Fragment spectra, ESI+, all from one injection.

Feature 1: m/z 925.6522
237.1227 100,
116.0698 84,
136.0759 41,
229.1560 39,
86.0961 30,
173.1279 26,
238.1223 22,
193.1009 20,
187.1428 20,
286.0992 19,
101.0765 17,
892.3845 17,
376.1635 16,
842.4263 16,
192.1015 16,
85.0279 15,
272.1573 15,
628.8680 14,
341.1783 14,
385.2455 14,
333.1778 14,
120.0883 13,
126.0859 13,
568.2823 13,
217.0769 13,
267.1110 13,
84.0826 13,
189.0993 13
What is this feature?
Low-mass fragments fit 136.0759 C8H10NO+, 116.0698 C5H10NO2+, 86.0961 C5H12N+, 85.0279 C4H5O2+. Possible markers: 136.0759 (tyrosine immonium), 86.0961 (leucine or isoleucine immonium). It comes off at 400 s.

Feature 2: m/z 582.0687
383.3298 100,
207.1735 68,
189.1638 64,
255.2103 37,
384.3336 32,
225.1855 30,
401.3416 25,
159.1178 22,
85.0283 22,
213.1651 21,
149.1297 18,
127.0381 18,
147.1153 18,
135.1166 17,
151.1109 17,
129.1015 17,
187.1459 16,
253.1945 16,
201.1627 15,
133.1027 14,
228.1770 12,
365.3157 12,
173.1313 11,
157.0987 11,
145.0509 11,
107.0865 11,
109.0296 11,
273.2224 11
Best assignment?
Low-mass fragments fit 135.1166 C10H15+, 85.0283 C4H5O2+. It comes off at 362 s.

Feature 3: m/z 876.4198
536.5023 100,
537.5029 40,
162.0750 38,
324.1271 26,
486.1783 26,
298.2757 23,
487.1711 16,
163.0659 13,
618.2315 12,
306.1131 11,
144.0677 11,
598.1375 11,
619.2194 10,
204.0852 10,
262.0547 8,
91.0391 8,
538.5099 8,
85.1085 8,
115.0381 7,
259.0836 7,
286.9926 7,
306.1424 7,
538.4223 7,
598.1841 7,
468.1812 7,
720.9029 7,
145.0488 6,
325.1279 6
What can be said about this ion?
Low-mass fragments fit 115.0381 C5H7O3+, 91.0391 C3H7O3+. It comes off at 583 s.

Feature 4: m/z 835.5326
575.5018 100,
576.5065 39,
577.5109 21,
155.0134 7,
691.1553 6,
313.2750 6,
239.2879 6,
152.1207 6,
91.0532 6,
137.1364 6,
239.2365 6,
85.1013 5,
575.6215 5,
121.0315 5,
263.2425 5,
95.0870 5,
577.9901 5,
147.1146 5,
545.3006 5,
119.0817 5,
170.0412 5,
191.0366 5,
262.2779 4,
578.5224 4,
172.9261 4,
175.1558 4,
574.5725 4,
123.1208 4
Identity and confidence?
C43H80O13P+; most likely C43H79O13P as [M+H]+. No structure assigned. Class: Glycerophospholipids. (p = 0.91). It comes off at 714 s.

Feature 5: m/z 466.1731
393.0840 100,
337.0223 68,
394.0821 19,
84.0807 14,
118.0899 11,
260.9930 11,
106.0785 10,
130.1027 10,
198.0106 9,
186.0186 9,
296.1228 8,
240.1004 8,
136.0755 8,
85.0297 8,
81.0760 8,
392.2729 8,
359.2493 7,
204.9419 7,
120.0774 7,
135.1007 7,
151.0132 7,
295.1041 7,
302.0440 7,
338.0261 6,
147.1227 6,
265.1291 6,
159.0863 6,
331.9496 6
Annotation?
Low-mass fragments fit 135.1007 C6H15O3+, 84.0807 C5H10N+. It comes off at 435 s.

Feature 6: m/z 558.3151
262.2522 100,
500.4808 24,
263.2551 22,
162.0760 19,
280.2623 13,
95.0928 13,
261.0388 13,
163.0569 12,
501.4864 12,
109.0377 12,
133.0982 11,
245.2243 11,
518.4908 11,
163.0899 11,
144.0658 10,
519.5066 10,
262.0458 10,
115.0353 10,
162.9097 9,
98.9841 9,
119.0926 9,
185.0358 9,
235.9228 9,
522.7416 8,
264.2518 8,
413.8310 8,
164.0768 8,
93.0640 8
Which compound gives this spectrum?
Low-mass fragments fit 144.0658 C6H10NO3+. It comes off at 659 s.

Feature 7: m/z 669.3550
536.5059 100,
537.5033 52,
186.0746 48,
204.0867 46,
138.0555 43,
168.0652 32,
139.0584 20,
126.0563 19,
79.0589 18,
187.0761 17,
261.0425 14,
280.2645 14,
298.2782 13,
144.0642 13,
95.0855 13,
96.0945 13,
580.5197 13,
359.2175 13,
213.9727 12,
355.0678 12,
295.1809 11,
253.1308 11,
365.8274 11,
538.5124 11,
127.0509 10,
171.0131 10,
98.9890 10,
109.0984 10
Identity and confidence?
Low-mass fragments fit 138.0555 C7H8NO2+, 95.0855 C7H11+. It comes off at 675 s.

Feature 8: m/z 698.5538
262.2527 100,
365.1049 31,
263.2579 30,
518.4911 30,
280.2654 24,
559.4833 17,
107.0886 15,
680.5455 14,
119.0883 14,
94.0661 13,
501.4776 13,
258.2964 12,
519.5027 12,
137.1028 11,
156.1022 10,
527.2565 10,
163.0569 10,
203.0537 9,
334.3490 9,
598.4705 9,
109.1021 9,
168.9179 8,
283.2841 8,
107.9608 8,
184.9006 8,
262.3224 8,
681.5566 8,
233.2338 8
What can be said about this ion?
Mass differences fit H2O to 680.5455, C6H12O6 to 518.4911. C40H76NO8+; most likely C40H75NO8 as [M+H]+. No structure assigned. It comes off at 767 s.

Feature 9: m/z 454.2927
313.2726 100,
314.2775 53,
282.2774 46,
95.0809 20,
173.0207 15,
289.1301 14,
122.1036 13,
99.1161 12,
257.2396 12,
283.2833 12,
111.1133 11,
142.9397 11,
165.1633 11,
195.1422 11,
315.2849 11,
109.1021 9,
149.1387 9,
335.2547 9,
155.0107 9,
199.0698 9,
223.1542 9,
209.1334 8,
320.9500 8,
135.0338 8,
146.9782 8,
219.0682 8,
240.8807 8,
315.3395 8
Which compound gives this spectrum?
Mass differences fit C2H8NO4P to 313.2726. Tentatively the lipid LPE 16:0 (C21H44NO7P, [M+H]+). (p = 0.61). It comes off at 520 s.

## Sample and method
Sample origin: Solanum tuberosum
Acquired on: maXis Impact
Study design: Metabolites of potato tubers were profiled by C18 LC-MS/MS in positive mode. Six potato types with white, red or purple flesh were compared after six processing methods (raw, baked, fried, chipped, microwaved, steamed), with three replicates each.
Treatment: Steamed
Method: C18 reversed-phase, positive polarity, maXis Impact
Material: potato tuber
Strain: Russet Burbank
Flesh color: White
Dataset: Potato Metabolites - C18-LC-MS/MS - Positive Polarity
MassIVE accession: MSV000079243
